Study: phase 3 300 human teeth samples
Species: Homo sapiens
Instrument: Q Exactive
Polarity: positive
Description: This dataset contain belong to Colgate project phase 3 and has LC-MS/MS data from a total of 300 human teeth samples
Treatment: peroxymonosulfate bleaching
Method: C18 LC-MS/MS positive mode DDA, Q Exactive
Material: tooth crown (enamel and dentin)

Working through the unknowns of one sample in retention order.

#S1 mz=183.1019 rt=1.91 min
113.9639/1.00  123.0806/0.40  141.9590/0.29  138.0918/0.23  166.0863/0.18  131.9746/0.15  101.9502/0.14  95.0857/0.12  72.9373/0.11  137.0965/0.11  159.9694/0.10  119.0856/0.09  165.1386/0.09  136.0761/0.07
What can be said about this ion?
Likely formula C10H14O3 ([M+H]+, ion C10H15O3+). Some main peaks are unassigned, so the spectrum may be mixed.

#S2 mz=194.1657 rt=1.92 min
194.1658/1.00(C11H20N3+ (precursor))  111.0919/0.47(C6H11N2+)  84.0810/0.41(C5H10N+)  102.0552/0.07  94.0288/0.05  70.0655/0.05(C4H8N+)  177.1388/0.04(C11H17N2+)  150.0916/0.04  167.1183/0.04  178.0867/0.04  153.1025/0.04  74.0603/0.04  135.0443/0.03  176.1068/0.03
Best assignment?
Best ion formula, uncertain: C11H20N3+. Confidence 0.75.

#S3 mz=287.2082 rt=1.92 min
86.0966/1.00(C5H12N+)  197.1290/0.16(C10H17N2O2+)  225.1242/0.15  87.0999/0.07  131.0818/0.05(C5H11N2O2+)  70.0655/0.05(C4H8N+)  131.1178/0.04  72.0810/0.04  116.0713/0.03  140.0347/0.03  86.0599/0.03  143.1183/0.03  123.0554/0.03  132.0660/0.02
Annotation?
Best ion formula, uncertain: C13H27N4O3+. The call may need more than this one scan. Confidence 0.60.

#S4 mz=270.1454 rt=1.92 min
86.0966/1.00(C5H12N+)  225.1234/0.48(C11H17N2O3+)  112.0396/0.31(C5H6NO2+)  140.0347/0.29(C6H6NO3+)  129.1026/0.18(C6H13N2O+)  70.0655/0.16(C4H8N+)  72.0812/0.13(C4H10N+)  86.0601/0.05(C4H8NO+)  126.0917/0.04(C7H12NO+)  143.1183/0.04(C7H15N2O+)  84.0811/0.04(C5H10N+)  114.0553/0.04(C5H8NO2+)  157.0606/0.04  84.0445/0.04
What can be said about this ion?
Best ion formula, uncertain: C12H20N3O4+. Confidence 0.59.

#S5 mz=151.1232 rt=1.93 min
111.0807/1.00  108.0810/0.84(C7H10N+)  93.0701/0.80(C7H9+)  111.0919/0.69(C6H11N2+)  126.0916/0.62  136.0762/0.58  84.0809/0.52(C5H10N+)  69.0339/0.46  96.0808/0.36(C6H10N+)  130.0171/0.34  94.0652/0.32(C6H8N+)  95.0490/0.29  98.0602/0.28  125.1076/0.28(C7H13N2+)
Best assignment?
Best ion formula, uncertain: C9H15N2+. A better scan would help confirm this. Confidence 0.86.

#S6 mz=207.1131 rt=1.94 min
70.0655/1.00(C4H8N+)  191.1177/0.35  112.0758/0.24(C6H10NO+)  191.0819/0.22(C10H11N2O2+)  192.1382/0.20  163.1229/0.19(C10H15N2+)  177.1385/0.18  190.1230/0.15  150.0916/0.13(C9H12NO+)  163.0869/0.12(C9H11N2O+)  192.1019/0.12  178.0862/0.12(C10H12NO2+)  193.1339/0.11  191.1540/0.11
Best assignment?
Composition C11H15N2O2+; not identified further. A better scan would help confirm this. Confidence 0.97.

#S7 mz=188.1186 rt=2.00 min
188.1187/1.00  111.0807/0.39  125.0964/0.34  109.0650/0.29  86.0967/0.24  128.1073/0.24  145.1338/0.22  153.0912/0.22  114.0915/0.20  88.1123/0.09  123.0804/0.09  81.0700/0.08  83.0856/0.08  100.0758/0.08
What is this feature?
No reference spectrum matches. No formula scored well. By mass alone: 125.0964 C8H13O+, 111.0807 C7H11O+, 109.0650 C7H9O+, 88.1123 C5H14N+, 86.0967 C5H12N+, 83.0856 C6H11+, 81.0700 C6H9+. Often a marker: 86.0967 (leucine or isoleucine immonium); isomers are possible.

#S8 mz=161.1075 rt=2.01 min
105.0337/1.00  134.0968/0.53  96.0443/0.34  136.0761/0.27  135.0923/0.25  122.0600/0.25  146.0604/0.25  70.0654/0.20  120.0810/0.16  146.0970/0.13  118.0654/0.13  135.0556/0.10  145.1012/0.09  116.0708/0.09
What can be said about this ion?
Best ion formula, uncertain: C10H13N2+. Some main peaks are unassigned, so the spectrum may be mixed.

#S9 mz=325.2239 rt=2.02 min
129.1025/1.00(C6H13N2O+)  70.0655/0.88(C4H8N+)  169.1339/0.38(C9H17N2O+)  183.1497/0.34(C10H19N2O+)  72.0811/0.16(C4H10N+)  116.0710/0.11(C5H10NO2+)  86.0966/0.11(C5H12N+)  197.1297/0.10(C10H17N2O2+)  127.0868/0.07(C6H11N2O+)  211.1444/0.07(C11H19N2O2+)  115.0868/0.06(C5H11N2O+)  228.1723/0.05  84.0809/0.05(C5H10N+)  110.0713/0.04(C5H8N3+)
Best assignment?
Likely formula C16H28N4O3 ([M+H]+, ion C16H29N4O3+). Confidence 0.86.

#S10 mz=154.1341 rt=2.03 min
154.1337/1.00(C8H16N3+ (precursor))  84.0558/0.41(C3H6N3+)  111.0803/0.06  72.0810/0.06(C4H10N+)  126.0913/0.05  93.0697/0.05(C7H9+)  95.0854/0.04(C7H11+)  58.0655/0.04(C3H8N+)  136.0758/0.04  108.0804/0.03(C7H10N+)  95.0488/0.03  97.0644/0.03  109.0646/0.03  109.1012/0.03
Which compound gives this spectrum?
Likely formula C8H15N3 ([M+H]+, ion C8H16N3+). Confidence 0.75.

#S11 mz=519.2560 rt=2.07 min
70.0655/1.00(C4H8N+)  226.1188/0.40(C10H16N3O3+)  141.1026/0.39(C7H13N2O+)  169.0972/0.32(C8H13N2O2+)  120.0811/0.22(C8H10N+)  345.1922/0.14  115.0870/0.12(C5H11N2O+)  177.1024/0.11(C10H13N2O+)  127.0871/0.11(C6H11N2O+)  86.0601/0.10(C4H8NO+)  155.0814/0.09(C7H11N2O2+)  147.0766/0.08(C5H11N2O3+)  276.1345/0.08(C14H18N3O3+)  72.0810/0.07(C4H10N+)
Which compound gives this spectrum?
Best ion formula, uncertain: C24H35N6O7+. Confidence 0.56.

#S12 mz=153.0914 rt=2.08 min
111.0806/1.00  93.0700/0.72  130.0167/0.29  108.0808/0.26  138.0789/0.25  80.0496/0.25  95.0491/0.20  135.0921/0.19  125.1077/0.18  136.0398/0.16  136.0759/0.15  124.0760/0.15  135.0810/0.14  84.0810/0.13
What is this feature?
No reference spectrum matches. No formula scored well. Losses from the precursor: H2O to 135.0810, C2H2O to 111.0806, C2H4O2 to 93.0700. By mass alone: 135.0810 C9H11O+, 124.0760 C7H10NO+, 111.0806 C7H11O+, 108.0808 C7H10N+, 95.0491 C6H7O+, 93.0700 C7H9+, 84.0810 C5H10N+, 80.0496 C5H6N+.

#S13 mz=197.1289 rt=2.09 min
178.0866/1.00  70.0654/0.93(C4H8N+)  197.1291/0.80(C10H17N2O2+ (precursor))  112.0757/0.67(C6H10NO+)  152.1074/0.56(C9H14NO+)  138.0918/0.44(C8H12NO+)  180.1028/0.39(C10H14NO2+)  84.0810/0.36(C5H10N+)  150.0914/0.33(C9H12NO+)  179.1540/0.30  135.0807/0.28(C9H11O+)  86.0967/0.27(C5H12N+)  179.0898/0.26  123.0808/0.24
What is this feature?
Best ion formula, uncertain: C10H17N2O2+. Confidence 0.80.

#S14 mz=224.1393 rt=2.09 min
224.1398/1.00(C11H18N3O2+ (precursor))  207.1132/0.76(C11H15N2O2+)  153.1026/0.61(C8H13N2O+)  207.1495/0.35  70.0655/0.30(C4H8N+)  179.1186/0.26(C10H15N2O+)  114.0551/0.14(C5H8NO2+)  72.0811/0.11(C4H10N+)  193.0979/0.11(C10H13N2O2+)  197.1293/0.10(C10H17N2O2+)  113.0710/0.09(C5H9N2O+)  126.0556/0.08(C6H8NO2+)  84.0810/0.08(C5H10N+)  165.1027/0.07(C9H13N2O+)
Which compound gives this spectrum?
Likely formula C11H17N3O2 ([M+H]+, ion C11H18N3O2+). Confidence 0.84.

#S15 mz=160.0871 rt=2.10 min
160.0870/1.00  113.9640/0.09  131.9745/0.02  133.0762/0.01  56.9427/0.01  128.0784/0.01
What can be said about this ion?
Reads as inorganic or metal-containing ion. A better scan would help confirm this. Confidence 0.78.
